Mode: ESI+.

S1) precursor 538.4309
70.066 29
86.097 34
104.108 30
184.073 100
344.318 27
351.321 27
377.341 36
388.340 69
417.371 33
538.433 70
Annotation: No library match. No confident formula. Small ions: 104.108 C5H14NO+, 86.097 C5H12N+, 70.066 C4H8N+. Often a marker: 104.108 (choline), 70.066 (proline immonium); isomers are possible.

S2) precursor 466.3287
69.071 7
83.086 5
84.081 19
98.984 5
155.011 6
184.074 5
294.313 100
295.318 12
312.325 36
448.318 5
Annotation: Composition C23H49NO6P+; not identified further.

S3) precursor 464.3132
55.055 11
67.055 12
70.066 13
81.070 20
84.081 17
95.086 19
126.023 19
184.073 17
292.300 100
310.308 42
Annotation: Likely the lipid LPE O-18:2 (C23H46NO6P, [M+H]+). Confidence 0.83.
Annotated peaks: 292.300 = C20H38N+ (loss of C3H9O6P); 95.086 = C7H11+; 84.081 = C5H10N+; 81.070 = C6H9+; 70.066 = C4H8N+; 67.055 = C5H7+; 55.055 = C4H7+

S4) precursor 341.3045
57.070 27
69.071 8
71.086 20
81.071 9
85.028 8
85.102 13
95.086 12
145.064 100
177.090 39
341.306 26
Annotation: Composition C21H41O3+; not identified further. May be an in-source fragment.

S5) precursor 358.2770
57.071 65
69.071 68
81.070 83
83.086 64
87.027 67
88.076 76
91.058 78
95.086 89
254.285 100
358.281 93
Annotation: C20H40NO2S+; most likely C20H39NO2S as [M+H]+. No structure assigned. Confidence 0.71.
Annotated peaks: 358.281 = precursor; 254.285 = C17H36N+ (loss of C3H4O2S); 95.086 = C7H11+; 91.058 = C4H11S+; 88.076 = C4H10NO+; 87.027 = C4H7S+; 83.086 = C6H11+; 81.070 = C6H9+; 69.071 = C5H9+; 57.071 = C4H9+
Ranked candidates for C20H39NO2S [M+H]+: 15% CCCCCCCCCCCCCCCCC1NC(C(=O)O)CS1 (in silico); 85% none of these

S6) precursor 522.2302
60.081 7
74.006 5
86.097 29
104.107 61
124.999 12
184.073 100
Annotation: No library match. No confident formula. Small ions: 104.107 C5H14NO+, 86.097 C5H12N+, 60.081 C3H10N+. Often a marker: 104.107 (choline); isomers are possible.

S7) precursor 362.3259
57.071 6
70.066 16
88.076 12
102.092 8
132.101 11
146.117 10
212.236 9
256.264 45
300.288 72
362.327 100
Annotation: Composition C20H44NO4+; not identified further.

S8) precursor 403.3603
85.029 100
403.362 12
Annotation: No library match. Ranked ion formulas (unconfirmed): C24H51O2S+ (82% of fragment height). Small ions: 85.029 C4H5O2+.

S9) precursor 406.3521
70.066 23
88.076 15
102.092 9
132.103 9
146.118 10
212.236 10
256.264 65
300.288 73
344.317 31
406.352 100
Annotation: Composition C22H48NO5+; not identified further. Likely class: Organonitrogen compounds. Confidence 0.98.
Annotated peaks: 406.352 = precursor; 344.317 = C20H42NO3+ (loss of C2H6O2); 256.264 = C16H34NO+ (loss of C6H14O4); 146.118 = C7H16NO2+; 132.103 = C6H14NO2+; 102.092 = C5H12NO+; 88.076 = C4H10NO+; 70.066 = C4H8N+

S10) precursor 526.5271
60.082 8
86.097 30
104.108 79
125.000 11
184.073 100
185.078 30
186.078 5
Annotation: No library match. No confident formula. Small ions: 104.108 C5H14NO+, 86.097 C5H12N+, 60.082 C3H10N+. Often a marker: 104.108 (choline); isomers are possible.

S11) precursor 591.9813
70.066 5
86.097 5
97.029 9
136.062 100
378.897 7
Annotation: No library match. No confident formula. Small ions: 136.062 C5H6N5+, 97.029 C5H5O2+. Often a marker: 136.062 (protonated adenine); isomers are possible.

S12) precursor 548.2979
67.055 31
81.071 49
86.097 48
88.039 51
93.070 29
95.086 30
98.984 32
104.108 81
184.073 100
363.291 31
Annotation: Tentatively the lipid LPS 20:3 (C26H46NO9P, [M+H]+). Confidence 0.51.
Annotated peaks: 363.291 = C23H39O3+ (loss of C3H8NO6P); 184.073 = C5H15NO4P+; 104.108 = C5H14NO+; 98.984 = H4O4P+; 95.086 = C7H11+; 93.070 = C7H9+; 88.039 = C3H6NO2+; 86.097 = C5H12N+; 81.071 = C6H9+; 67.055 = C5H7+

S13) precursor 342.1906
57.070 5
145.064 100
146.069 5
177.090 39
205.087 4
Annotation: Best ion formula, uncertain: C17H28NO6+. The call may need more than this one scan.

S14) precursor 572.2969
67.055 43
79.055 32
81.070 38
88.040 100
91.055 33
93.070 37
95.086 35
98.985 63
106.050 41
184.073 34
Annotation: Tentatively the lipid LPS 22:5 (C28H46NO9P, [M+H]+). Confidence 0.54.
Annotated peaks: 106.050 = C3H8NO3+; 98.985 = H4O4P+; 95.086 = C7H11+; 93.070 = C7H9+; 91.055 = C7H7+; 88.040 = C3H6NO2+; 81.070 = C6H9+; 79.055 = C6H7+; 67.055 = C5H7+

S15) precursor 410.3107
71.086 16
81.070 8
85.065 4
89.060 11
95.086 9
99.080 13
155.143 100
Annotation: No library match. Ranked ion formulas (unconfirmed): C20H44NO7+ (93% of fragment height). The first would be C20H40O7 as [M+NH4]+. Assuming C20H44NO7+: main product ions: 155.143 C10H19O+, 99.080 C6H11O+, 95.086 C7H11+, 89.060 C4H9O2+, 85.065 C5H9O+, 81.070 C6H9+, 71.086 C5H11+.

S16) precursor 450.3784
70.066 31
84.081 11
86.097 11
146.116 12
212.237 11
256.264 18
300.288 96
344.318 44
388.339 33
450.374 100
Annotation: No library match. No confident formula. Small ions: 86.097 C5H12N+, 84.081 C5H10N+, 70.066 C4H8N+. Often a marker: 70.066 (proline immonium); isomers are possible.

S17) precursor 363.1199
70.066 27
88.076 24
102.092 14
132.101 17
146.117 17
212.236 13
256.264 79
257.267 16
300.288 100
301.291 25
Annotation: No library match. No confident formula. Small ions: 102.092 C5H12NO+, 88.076 C4H10NO+, 70.066 C4H8N+. Often a marker: 70.066 (proline immonium); isomers are possible.

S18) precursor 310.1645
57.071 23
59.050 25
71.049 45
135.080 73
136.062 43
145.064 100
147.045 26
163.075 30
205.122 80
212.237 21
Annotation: C16H24NO5+; most likely C16H20O5 as [M+NH4]+. No structure assigned. Confidence 0.96.
Annotated peaks: 163.075 = C10H11O2+ (loss of C6H13NO3); 147.045 = C9H7O2+ (loss of C7H17NO3); 71.049 = C4H7O+; 59.050 = C3H7O+; 57.071 = C4H9+

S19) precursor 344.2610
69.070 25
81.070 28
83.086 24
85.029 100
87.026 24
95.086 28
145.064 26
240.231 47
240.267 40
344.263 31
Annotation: C19H38NO2S+; most likely C19H37NO2S as [M+H]+. No structure assigned. Likely class: Carboxylic acids and derivatives. This scan alone may not settle the call. Confidence 0.91.
Annotated peaks: 344.263 = precursor; 95.086 = C7H11+; 87.026 = C4H7S+; 85.029 = C4H5O2+; 83.086 = C6H11+; 81.070 = C6H9+; 69.070 = C5H9+
Ranked candidates for C19H37NO2S [M+H]+: 19% CCCCCCCCCCCCCCCC1NC(C(=O)O)CS1 (in silico); 81% none of these

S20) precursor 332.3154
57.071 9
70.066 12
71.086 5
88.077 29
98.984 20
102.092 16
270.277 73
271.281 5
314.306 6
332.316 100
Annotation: C19H42NO3+; most likely C19H41NO3 as [M+H]+. No structure assigned.

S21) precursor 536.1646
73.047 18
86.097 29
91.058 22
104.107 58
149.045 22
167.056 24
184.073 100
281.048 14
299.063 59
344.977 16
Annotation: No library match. No confident formula. Small ions: 149.045 C5H9O5+, 104.107 C5H14NO+, 86.097 C5H12N+. Often a marker: 104.107 (choline); isomers are possible.

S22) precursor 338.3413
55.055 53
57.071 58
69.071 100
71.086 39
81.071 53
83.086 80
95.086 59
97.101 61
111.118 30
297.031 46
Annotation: C22H44NO+; most likely C22H43NO as [M+H]+. No structure assigned. Likely class: Fatty Acyls. Confidence 0.88.
Annotated peaks: 111.118 = C8H15+; 97.101 = C7H13+; 95.086 = C7H11+; 83.086 = C6H11+; 81.071 = C6H9+; 71.086 = C5H11+; 69.071 = C5H9+; 57.071 = C4H9+; 55.055 = C4H7+

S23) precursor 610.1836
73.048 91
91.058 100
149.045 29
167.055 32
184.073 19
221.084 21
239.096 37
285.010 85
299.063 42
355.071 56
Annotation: Likely siloxane background ion. Confidence 0.95.

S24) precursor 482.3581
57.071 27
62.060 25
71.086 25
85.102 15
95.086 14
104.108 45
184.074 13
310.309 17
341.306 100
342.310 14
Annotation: Tentatively the lipid LPC O-16:0 (C24H52NO6P, [M+H]+). Confidence 0.61.
Annotated peaks: 341.306 = C21H41O3+ (loss of C3H12NO3P); 184.074 = C5H15NO4P+; 104.108 = C5H14NO+; 95.086 = C7H11+; 85.102 = C6H13+; 71.086 = C5H11+; 62.060 = C2H8NO+; 57.071 = C4H9+

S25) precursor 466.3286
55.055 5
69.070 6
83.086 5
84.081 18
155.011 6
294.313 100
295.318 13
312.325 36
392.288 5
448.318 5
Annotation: Composition C23H49NO6P+; not identified further.

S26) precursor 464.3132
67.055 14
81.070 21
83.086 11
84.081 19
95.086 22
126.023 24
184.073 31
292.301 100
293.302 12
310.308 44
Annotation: Likely the lipid LPE O-18:2 (C23H46NO6P, [M+H]+). Confidence 0.82.
Annotated peaks: 292.301 = C20H38N+ (loss of C3H9O6P); 95.086 = C7H11+; 84.081 = C5H10N+; 83.086 = C6H11+; 81.070 = C6H9+; 67.055 = C5H7+

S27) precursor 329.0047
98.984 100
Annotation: Composition C9H19Cl3O4P+; not identified further. Likely class: Organic phosphoric acids and derivatives. What was isolated is the M+2 isotope of that ion. Confidence 0.91.

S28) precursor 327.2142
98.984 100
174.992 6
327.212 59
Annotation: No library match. Ranked ion formulas (unconfirmed): C16H32NaO5+ (75% of fragment height).

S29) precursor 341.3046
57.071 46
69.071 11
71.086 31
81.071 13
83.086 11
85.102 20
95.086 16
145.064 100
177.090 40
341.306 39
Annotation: Composition C21H41O3+; not identified further. May be an in-source fragment. Confidence 0.95.
Annotated peaks: 341.306 = precursor; 95.086 = C7H11+; 85.102 = C6H13+; 83.086 = C6H11+; 81.071 = C6H9+; 71.086 = C5H11+; 69.071 = C5H9+; 57.071 = C4H9+

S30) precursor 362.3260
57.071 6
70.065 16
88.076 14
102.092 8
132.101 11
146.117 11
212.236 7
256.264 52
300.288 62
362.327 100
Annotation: Composition C20H44NO4+; not identified further.

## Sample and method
Species named by the depositors: Rattus norvegicus
Instrument: Thermo Q Exactive HF-X Orbitrap
This injection: method: positive ion mode, reversed phase HSS T3; chromatography: Reversed phase; ACQUITY UPLC HSS T3 (100 x 2.1mm,1.8um); material: Rat H9C2 cell line
Study: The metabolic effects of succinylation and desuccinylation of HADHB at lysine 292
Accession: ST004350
